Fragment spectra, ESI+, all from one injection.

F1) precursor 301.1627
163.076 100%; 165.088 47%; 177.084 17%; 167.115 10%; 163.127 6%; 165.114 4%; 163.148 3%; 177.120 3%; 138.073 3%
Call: C11H21N6O4+; most likely C11H20N6O4 as [M+H]+. No structure assigned. This scan alone may not settle the call. Observed at 2.1 min.
Assigned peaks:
- m/z 167.115 C4H15N4O3+
Ranked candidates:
- COCNc1nc(N(CO)COC)nc(N(CO)COC)n1 as [M+H-H2O]+ 0.15
- COCNc1nc(NC(C)=O)nc(N(COC)COC)n1 as [M+H]+ 0.06
- COCN(CO)c1nc(NCO)nc(N(COC)COC)n1 as [M+H-H2O]+ 0.05
- COCNc1nc(N(C)COC)nc(N(C=O)COC)n1 as [M+H]+ 0.03
- something else 0.71

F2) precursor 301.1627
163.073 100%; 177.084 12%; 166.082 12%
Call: C11H21N6O4+; most likely C11H20N6O4 as [M+H]+. No structure assigned. This scan alone may not settle the call. Observed at 2.1 min.
Assigned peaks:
- m/z 163.073 C6H7N6+
- m/z 166.082 C4H12N3O4+
Ranked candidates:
- COCNc1nc(N(CO)COC)nc(N(CO)COC)n1 as [M+H-H2O]+ 0.15
- COCNc1nc(NC(C)=O)nc(N(COC)COC)n1 as [M+H]+ 0.06
- COCN(CO)c1nc(NCO)nc(N(COC)COC)n1 as [M+H-H2O]+ 0.05
- COCNc1nc(N(C)COC)nc(N(C=O)COC)n1 as [M+H]+ 0.03
- something else 0.71

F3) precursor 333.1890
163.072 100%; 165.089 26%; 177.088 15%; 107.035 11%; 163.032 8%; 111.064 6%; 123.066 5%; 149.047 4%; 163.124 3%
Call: C12H25N6O5+; most likely C12H24N6O5 as [M+H]+. No structure assigned. This scan alone may not settle the call. Observed at 2.1 min.
Assigned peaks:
- m/z 107.035 C4H3N4+
- m/z 123.066 C5H7N4+
- m/z 165.089 C8H11N3O+•
Ranked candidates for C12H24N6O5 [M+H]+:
- COCN(COC)c1nc(NCO)nc(N(COC)COC)n1 0.42
- COCNc1nc(N(CO)COC)nc(N(COC)COC)n1 0.27
- something else 0.31

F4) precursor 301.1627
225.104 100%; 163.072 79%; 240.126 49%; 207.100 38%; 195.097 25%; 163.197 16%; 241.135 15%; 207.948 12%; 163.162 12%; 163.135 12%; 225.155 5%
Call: The ion is C11H21N6O4+. This scan alone may not settle the call. Some main peaks are unassigned, so the spectrum may be mixed. Observed at 2.1 min.

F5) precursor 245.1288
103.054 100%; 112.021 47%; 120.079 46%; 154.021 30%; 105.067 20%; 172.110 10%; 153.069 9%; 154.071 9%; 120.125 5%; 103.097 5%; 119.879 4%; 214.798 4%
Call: The ion is C14H17N2O2+. This scan alone may not settle the call. Some main peaks are unassigned, so the spectrum may be mixed. Observed at 2.0 min.

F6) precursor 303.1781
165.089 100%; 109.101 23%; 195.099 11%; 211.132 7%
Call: Tentative composition C11H23N6O4+. This scan alone may not settle the call. Observed at 2.0 min.
Assigned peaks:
- m/z 165.089 C6H9N6+
- m/z 195.099 C9H13N3O2+•

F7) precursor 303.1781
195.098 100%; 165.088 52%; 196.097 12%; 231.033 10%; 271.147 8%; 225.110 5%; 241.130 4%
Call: The ion is C11H23N6O4+. Observed at 2.0 min.

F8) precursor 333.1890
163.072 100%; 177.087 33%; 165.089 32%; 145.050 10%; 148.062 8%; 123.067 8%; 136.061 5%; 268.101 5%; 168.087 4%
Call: C12H25N6O5+; most likely C12H24N6O5 as [M+H]+. No structure assigned. This scan alone may not settle the call. Observed at 2.2 min.
Assigned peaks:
- m/z 123.067 C5H7N4+
- m/z 148.062 C6H6N5+
- m/z 163.072 C6H7N6+
- m/z 177.087 C6H13N2O4+
Ranked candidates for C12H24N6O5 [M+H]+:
- COCN(COC)c1nc(NCO)nc(N(COC)COC)n1 0.42
- COCNc1nc(N(CO)COC)nc(N(COC)COC)n1 0.27
- something else 0.31

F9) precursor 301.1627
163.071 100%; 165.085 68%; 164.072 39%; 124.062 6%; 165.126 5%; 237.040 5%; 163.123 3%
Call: C11H21N6O4+; most likely C11H20N6O4 as [M+H]+. No structure assigned. This scan alone may not settle the call. Observed at 2.1 min.
Assigned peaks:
- m/z 163.071 C5H11N2O4+

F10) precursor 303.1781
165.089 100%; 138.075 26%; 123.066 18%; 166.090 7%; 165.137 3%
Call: Tentative composition C11H23N6O4+. Observed at 2.0 min.
Assigned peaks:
- m/z 123.066 C5H7N4+
- m/z 138.075 C4H12NO4+
- m/z 165.089 C6H9N6+

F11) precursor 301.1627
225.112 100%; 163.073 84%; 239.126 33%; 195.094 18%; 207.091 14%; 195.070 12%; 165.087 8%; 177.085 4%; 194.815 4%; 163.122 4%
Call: C11H21N6O4+; most likely C11H20N6O4 as [M+H]+. No structure assigned. Observed at 2.1 min.
Assigned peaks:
- m/z 163.073 C6H7N6+
- m/z 225.112 C10H15N3O3+•
Ranked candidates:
- COCNc1nc(N(CO)COC)nc(N(CO)COC)n1 as [M+H-H2O]+ 0.18
- COCNc1nc(NC(C)=O)nc(N(COC)COC)n1 as [M+H]+ 0.07
- COCN(CO)c1nc(NCO)nc(N(COC)COC)n1 as [M+H-H2O]+ 0.06
- COCNc1nc(N(C)COC)nc(N(C=O)COC)n1 as [M+H]+ 0.04
- something else 0.65

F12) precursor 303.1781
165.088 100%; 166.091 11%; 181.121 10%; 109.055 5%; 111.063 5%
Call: Tentative composition C11H23N6O4+. Observed at 2.0 min.
Assigned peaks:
- m/z 165.088 C6H9N6+
- m/z 181.121 C9H15N3O+•

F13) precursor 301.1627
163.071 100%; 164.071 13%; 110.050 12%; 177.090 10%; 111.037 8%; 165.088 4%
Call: C11H21N6O4+; most likely C11H20N6O4 as [M+H]+. No structure assigned. Observed at 2.1 min.
Assigned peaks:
- m/z 163.071 C5H11N2O4+
- m/z 165.088 C6H9N6+
Ranked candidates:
- COCNc1nc(N(CO)COC)nc(N(CO)COC)n1 as [M+H-H2O]+ 0.18
- COCNc1nc(NC(C)=O)nc(N(COC)COC)n1 as [M+H]+ 0.07
- COCN(CO)c1nc(NCO)nc(N(COC)COC)n1 as [M+H-H2O]+ 0.06
- COCNc1nc(N(C)COC)nc(N(C=O)COC)n1 as [M+H]+ 0.04
- something else 0.65

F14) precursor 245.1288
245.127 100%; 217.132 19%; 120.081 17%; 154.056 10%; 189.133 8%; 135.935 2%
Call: C14H17N2O2+; most likely C14H16N2O2 as [M+H]+. No structure assigned. Observed at 2.1 min.
Assigned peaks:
- m/z 120.081 C8H10N+
- m/z 217.132 C13H17N2O+
- m/z 245.127 C14H17N2O2+ (precursor)
Ranked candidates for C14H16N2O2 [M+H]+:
- cyclo(L-Phe-D-Pro), O=C1NC(Cc2ccccc2)C(=O)N2CCCC12 0.36
- something else 0.64

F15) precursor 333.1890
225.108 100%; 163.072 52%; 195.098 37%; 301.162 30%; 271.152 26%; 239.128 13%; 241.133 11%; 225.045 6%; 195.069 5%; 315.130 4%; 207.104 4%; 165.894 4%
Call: C12H25N6O5+; most likely C12H24N6O5 as [M+H]+. No structure assigned. Observed at 2.1 min.

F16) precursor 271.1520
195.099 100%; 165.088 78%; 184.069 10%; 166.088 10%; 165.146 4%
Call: Not annotated. Observed at 2.0 min.

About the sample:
Organism: Salinispora oceanensis
Mass spectrometer: 6520 Quadrupole Time-of-Flight LC/MS
Time: day 12
Medium: A1 medium
Extract: ethyl acetate
Strain: CNT_029
Setting: isolation site: Fiji
Title: Salinispora chemotyping project
